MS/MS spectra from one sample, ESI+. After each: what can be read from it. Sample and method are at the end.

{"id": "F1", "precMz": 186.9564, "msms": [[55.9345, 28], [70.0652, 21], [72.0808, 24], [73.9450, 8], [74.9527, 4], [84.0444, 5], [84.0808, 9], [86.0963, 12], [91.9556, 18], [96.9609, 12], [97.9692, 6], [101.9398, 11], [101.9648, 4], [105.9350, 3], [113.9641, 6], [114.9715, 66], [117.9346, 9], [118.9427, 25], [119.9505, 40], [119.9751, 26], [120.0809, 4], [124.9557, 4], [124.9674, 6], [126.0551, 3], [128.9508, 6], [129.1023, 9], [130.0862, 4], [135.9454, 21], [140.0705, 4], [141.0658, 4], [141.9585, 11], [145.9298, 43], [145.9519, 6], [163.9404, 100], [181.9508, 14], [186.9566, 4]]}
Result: Reads as inorganic or metal-containing ion. It comes off at 95 s. CE 30.

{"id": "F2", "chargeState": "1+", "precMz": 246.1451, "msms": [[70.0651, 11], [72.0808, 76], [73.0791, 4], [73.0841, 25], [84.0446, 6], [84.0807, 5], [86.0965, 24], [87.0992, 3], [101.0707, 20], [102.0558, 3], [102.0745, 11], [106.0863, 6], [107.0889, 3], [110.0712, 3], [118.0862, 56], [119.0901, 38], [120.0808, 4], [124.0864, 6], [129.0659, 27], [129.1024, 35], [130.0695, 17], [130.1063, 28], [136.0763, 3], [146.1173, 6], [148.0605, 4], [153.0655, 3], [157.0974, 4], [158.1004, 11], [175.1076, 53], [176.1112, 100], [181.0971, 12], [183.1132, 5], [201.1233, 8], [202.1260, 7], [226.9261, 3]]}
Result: C10H20N3O4+; most likely C10H19N3O4 as [M+H]+. No structure assigned. It comes off at 96 s. CE 30.
Possible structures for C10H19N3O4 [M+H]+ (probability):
  Ala-Gly-Val, CC(N)C(=O)NCC(=O)NC(C(=O)O)C(C)C, p=0.40
  not listed, p=0.60
Assigned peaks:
  70.0651: C4H8N+
  72.0808: C4H10N+
  84.0446: C4H6NO+
  84.0807: C5H10N+
  86.0965: C5H12N+
  101.0707: C4H9N2O+
  106.0863: C4H12NO2+
  118.0862: C5H12NO2+
  124.0864: C6H10N3+
  129.0659: C5H9N2O2+
  129.1024: C6H13N2O+
  146.1173: C7H16NO2+
  175.1076: C7H15N2O3+
  181.0971: C9H13N2O2+
  183.1132: C9H15N2O2+
  201.1233: C9H17N2O3+

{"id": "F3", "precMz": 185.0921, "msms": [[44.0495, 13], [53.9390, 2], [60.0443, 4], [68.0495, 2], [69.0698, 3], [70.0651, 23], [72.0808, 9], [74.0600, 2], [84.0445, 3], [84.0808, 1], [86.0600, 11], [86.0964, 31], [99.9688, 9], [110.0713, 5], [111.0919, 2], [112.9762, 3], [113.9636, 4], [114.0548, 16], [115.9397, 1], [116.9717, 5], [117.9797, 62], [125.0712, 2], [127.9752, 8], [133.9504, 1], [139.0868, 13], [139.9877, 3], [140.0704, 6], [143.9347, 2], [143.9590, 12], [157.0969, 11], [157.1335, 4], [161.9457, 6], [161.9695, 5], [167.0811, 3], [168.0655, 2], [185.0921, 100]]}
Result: C8H13N2O3+; most likely C8H12N2O3 as [M+H]+. No structure assigned. It comes off at 96 s. CE 30.
Possible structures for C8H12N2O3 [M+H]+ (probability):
  S,R,R-cyclo(Ala, OHPro), CC1N=C(O)C2CC(O)CN2C1=O, p=0.26
  O=C1NC(CO)C(=O)N2CCCC12, p=0.06
  not listed, p=0.68
Assigned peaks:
  44.0495: C2H6N+
  60.0443: C2H6NO+
  69.0698: C5H9+
  70.0651: C4H8N+
  72.0808: C4H10N+
  84.0445: C4H6NO+
  86.0600: C4H8NO+
  86.0964: C5H12N+
  114.0548: C5H8NO2+
  139.0868: C7H11N2O+
  140.0704: C7H10NO2+
  157.0969: C7H13N2O2+
  167.0811: C8H11N2O2+
  185.0921: C8H13N2O3+ precursor

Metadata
Source: Lacticaseibacillus casei
Acquired on: Thermo Orbitrap Exploris 120
Medium: MRS
Material: bacterial cells
Treatment: hydrogen peroxide oxidative stress
Time: 2 hours
Genotype: wild type
Dose: 1.5 mM
Method: positive ion mode, reversed phase
Dataset: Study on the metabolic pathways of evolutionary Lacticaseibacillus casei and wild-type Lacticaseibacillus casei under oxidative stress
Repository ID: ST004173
